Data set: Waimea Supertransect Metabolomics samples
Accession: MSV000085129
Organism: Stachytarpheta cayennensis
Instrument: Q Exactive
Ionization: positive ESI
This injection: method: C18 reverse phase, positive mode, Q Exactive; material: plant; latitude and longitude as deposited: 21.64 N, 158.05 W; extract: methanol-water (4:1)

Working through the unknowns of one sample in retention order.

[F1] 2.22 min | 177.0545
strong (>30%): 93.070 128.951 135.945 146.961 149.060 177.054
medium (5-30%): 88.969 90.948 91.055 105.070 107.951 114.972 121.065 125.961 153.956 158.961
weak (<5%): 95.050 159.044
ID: Mass differences fit CO to 149.060, C3H2O3 to 91.055. Best ion formula, uncertain: C10H9O3+. Much of the strong signal is not assigned to this ion.

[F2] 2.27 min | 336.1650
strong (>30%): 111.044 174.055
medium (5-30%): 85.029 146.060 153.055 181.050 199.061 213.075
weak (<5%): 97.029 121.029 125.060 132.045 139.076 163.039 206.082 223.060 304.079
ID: By mass alone: 111.044 C6H7O2+, 85.029 C4H5O2+. Formula: undetermined. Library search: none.

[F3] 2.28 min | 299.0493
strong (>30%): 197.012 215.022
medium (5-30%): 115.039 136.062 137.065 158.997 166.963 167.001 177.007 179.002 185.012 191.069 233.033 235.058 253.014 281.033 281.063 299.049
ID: By mass alone: 136.062 C5H6N5+, 115.039 C5H7O3+. Formula: undetermined. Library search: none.

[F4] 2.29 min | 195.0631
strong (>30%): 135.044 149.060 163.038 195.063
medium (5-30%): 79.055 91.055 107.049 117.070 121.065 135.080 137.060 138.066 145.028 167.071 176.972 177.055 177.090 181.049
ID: Mass differences fit CH4O to 163.038. By mass alone: 138.066 C6H8N3O+, 79.055 C6H7+. Formula: undetermined. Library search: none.

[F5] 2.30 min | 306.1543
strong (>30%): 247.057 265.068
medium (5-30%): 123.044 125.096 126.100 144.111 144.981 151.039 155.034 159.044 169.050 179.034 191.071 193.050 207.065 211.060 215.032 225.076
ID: By mass alone: 125.096 C8H13O+, 123.044 C7H7O2+. Formula: undetermined. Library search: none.

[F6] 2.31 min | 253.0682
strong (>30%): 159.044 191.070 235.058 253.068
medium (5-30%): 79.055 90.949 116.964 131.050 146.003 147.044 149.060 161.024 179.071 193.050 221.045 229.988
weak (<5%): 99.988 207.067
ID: Mass differences fit H2O to 235.058. Best ion formula, uncertain: C10H14NaO6+.

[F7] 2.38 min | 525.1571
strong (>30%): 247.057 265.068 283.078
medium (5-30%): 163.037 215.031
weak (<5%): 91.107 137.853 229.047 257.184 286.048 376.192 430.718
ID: Likely formula C22H30O13 ([M+Na]+, ion C22H30NaO13+).

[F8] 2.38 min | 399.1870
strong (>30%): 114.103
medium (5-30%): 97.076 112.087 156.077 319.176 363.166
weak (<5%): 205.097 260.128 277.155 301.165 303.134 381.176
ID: Mass differences fit 2 H2O to 363.166. By mass alone: 156.077 C6H10N3O2+, 114.103 C5H12N3+, 112.087 C5H10N3+, 97.076 C5H9N2+. Ranked ion formulas (unconfirmed): C17H27N4O7+ 0.47. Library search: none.
